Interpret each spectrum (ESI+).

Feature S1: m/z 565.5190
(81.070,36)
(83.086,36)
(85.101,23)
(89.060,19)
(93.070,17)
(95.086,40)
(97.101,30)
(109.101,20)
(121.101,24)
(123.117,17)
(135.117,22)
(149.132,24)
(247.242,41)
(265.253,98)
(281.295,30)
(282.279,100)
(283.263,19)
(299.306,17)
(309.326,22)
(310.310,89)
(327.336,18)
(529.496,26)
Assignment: Low-mass fragments fit 149.132 C11H17+, 135.117 C10H15+, 123.117 C9H15+, 121.101 C9H13+, 109.101 C8H13+, 97.101 C7H13+, 95.086 C7H11+, 93.070 C7H9+, 89.060 C4H9O2+, 85.101 C6H13+, 83.086 C6H11+, 81.070 C6H9+. Often a marker: 89.060 (polyethylene glycol unit); isomers are possible. No formula scored well. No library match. RT 689 s.

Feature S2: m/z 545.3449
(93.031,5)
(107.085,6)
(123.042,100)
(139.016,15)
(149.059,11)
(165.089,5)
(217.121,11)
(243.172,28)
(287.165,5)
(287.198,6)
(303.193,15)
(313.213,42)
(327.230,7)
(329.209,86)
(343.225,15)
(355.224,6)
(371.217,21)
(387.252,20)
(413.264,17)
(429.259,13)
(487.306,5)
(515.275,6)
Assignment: Low-mass fragments fit 107.085 C8H11+. No formula scored well. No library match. RT 751 s.

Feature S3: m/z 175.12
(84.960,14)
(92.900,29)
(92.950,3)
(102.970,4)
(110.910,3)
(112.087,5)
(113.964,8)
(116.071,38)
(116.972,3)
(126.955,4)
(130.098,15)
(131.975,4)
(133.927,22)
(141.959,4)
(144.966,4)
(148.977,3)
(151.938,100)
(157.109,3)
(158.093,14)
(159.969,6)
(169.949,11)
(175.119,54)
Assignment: Low-mass fragments fit 158.093 C6H12N3O2+, 130.098 C5H12N3O+, 116.071 C5H10NO2+. No formula scored well. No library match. RT 798 s.

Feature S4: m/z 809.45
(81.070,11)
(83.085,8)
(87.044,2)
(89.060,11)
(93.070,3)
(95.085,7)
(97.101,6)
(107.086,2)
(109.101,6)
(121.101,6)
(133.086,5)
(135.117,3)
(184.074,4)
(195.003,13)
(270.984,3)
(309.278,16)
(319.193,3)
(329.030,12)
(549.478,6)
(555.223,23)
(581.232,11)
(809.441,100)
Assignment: Low-mass fragments fit 135.117 C10H15+, 133.086 C6H13O3+, 121.101 C9H13+, 109.101 C8H13+, 107.086 C8H11+, 97.101 C7H13+, 95.085 C7H11+, 93.070 C7H9+, 89.060 C4H9O2+, 87.044 C4H7O2+, 83.085 C6H11+, 81.070 C6H9+. Often a marker: 133.086 (polyethylene glycol unit), 89.060 (polyethylene glycol unit); isomers are possible. No formula scored well. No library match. RT 785 s.

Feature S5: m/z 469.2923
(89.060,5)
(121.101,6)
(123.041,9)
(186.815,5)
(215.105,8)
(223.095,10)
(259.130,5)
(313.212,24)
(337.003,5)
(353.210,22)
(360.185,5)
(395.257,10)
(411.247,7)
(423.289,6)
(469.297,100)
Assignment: Low-mass fragments fit 121.101 C9H13+, 89.060 C4H9O2+. Often a marker: 89.060 (polyethylene glycol unit); isomers are possible. No formula scored well. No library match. RT 736 s.

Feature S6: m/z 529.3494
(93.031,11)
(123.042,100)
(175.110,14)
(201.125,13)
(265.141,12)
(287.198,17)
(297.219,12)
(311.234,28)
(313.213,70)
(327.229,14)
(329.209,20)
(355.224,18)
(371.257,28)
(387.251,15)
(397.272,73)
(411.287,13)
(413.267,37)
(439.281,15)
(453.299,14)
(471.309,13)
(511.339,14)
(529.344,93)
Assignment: No formula scored well. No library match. RT 711 s.

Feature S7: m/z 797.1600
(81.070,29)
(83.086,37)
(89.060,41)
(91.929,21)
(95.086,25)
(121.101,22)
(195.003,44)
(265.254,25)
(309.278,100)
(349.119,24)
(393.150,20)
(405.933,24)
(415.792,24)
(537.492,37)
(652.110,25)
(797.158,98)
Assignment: Low-mass fragments fit 121.101 C9H13+, 95.086 C7H11+, 89.060 C4H9O2+, 83.086 C6H11+, 81.070 C6H9+. Often a marker: 89.060 (polyethylene glycol unit); isomers are possible. No formula scored well. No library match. RT 761 s.

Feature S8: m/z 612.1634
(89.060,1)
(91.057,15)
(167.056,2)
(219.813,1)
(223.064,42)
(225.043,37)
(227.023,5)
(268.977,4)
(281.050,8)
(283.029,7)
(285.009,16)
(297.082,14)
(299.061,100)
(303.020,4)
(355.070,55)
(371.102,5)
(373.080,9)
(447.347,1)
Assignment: Reads as siloxane background ion. RT 747 s.

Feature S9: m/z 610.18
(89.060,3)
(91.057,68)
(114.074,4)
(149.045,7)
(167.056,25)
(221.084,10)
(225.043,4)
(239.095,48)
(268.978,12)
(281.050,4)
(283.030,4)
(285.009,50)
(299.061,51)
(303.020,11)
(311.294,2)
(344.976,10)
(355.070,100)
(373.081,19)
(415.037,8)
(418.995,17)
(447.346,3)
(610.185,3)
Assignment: Reads as siloxane background ion. RT 710 s.

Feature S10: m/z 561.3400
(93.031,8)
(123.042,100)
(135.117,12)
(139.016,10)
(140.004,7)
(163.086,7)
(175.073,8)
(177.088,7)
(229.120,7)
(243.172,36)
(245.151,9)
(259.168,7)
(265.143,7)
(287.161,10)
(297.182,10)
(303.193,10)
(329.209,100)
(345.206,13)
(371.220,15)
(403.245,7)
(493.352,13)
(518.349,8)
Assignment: Low-mass fragments fit 135.117 C10H15+. No formula scored well. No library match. RT 772 s.

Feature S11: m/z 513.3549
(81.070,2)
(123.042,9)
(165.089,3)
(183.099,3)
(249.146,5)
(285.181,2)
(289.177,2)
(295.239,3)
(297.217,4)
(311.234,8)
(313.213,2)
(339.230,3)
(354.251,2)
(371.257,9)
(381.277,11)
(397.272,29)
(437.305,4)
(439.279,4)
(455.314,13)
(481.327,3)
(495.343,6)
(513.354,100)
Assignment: Low-mass fragments fit 81.070 C6H9+. No formula scored well. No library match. RT 736 s.

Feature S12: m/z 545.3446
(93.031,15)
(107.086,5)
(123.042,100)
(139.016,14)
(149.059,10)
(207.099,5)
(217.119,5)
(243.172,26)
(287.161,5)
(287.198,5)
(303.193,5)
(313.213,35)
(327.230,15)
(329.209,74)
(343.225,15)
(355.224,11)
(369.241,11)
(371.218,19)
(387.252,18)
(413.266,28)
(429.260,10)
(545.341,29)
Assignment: No formula scored well. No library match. RT 715 s.

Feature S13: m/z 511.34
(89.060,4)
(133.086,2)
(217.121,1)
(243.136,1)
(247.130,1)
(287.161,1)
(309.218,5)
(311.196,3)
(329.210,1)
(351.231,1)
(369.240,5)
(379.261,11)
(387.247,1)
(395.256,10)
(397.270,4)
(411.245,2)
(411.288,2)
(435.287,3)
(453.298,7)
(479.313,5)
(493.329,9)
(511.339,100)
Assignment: Low-mass fragments fit 133.086 C6H13O3+, 89.060 C4H9O2+. Often a marker: 133.086 (polyethylene glycol unit), 89.060 (polyethylene glycol unit); isomers are possible. No formula scored well. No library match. RT 697 s.

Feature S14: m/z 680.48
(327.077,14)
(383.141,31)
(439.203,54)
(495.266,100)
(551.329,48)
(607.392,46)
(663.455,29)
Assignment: No formula scored well. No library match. RT 774 s.

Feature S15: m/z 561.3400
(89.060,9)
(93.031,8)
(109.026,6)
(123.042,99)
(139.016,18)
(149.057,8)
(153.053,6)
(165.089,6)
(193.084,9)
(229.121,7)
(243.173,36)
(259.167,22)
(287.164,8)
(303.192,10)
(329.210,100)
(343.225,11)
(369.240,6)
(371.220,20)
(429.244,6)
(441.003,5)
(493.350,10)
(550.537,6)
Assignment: Low-mass fragments fit 89.060 C4H9O2+. No formula scored well. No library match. RT 700 s.

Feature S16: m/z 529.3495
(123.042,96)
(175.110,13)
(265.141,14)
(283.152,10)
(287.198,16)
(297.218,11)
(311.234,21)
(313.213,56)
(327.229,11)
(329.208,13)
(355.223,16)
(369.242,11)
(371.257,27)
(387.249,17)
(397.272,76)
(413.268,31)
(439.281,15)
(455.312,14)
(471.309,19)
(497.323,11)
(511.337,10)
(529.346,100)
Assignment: No formula scored well. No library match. RT 736 s.

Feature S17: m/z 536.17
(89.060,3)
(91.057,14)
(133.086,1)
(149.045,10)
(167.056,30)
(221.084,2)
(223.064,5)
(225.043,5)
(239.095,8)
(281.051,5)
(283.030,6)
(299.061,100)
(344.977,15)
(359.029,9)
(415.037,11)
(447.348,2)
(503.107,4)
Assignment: Reads as siloxane background ion. RT 704 s.

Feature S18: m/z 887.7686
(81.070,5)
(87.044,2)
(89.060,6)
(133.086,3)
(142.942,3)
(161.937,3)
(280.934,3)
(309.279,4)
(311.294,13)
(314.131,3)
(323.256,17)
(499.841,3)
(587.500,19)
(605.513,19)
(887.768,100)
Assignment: Low-mass fragments fit 133.086 C6H13O3+, 89.060 C4H9O2+, 87.044 C4H7O2+, 81.070 C6H9+. Often a marker: 133.086 (polyethylene glycol unit), 89.060 (polyethylene glycol unit); isomers are possible. No formula scored well. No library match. RT 683 s.

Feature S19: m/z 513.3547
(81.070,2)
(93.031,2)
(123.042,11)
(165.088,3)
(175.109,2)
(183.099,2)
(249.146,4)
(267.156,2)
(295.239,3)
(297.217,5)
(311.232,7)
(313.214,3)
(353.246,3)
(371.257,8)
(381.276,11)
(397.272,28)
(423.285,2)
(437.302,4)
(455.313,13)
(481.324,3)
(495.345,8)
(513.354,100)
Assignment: Low-mass fragments fit 81.070 C6H9+. No formula scored well. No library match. RT 702 s.

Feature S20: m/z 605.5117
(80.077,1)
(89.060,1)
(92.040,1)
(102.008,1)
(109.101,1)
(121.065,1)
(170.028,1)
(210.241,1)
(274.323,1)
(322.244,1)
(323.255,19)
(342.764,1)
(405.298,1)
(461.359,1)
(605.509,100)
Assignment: Low-mass fragments fit 109.101 C8H13+, 89.060 C4H9O2+. No formula scored well. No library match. RT 677 s.

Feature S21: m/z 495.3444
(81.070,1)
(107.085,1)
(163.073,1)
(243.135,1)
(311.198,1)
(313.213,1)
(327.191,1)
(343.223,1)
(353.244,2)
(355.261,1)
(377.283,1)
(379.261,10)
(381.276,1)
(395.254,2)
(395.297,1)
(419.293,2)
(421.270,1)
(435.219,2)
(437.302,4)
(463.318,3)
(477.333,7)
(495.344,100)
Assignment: Low-mass fragments fit 107.085 C8H11+, 81.070 C6H9+. No formula scored well. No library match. RT 775 s.

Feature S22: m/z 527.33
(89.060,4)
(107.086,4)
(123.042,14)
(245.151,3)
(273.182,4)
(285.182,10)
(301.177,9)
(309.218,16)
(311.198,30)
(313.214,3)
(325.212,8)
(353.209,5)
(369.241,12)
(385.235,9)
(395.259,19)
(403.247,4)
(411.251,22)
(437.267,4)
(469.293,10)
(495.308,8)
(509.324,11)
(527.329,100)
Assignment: Low-mass fragments fit 107.086 C8H11+, 89.060 C4H9O2+. No formula scored well. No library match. RT 722 s.

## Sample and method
Species named by the depositors: Pseudonitzschia
Instrument: Q-Exactive
Study: Pseudonitzschia Metabolomes
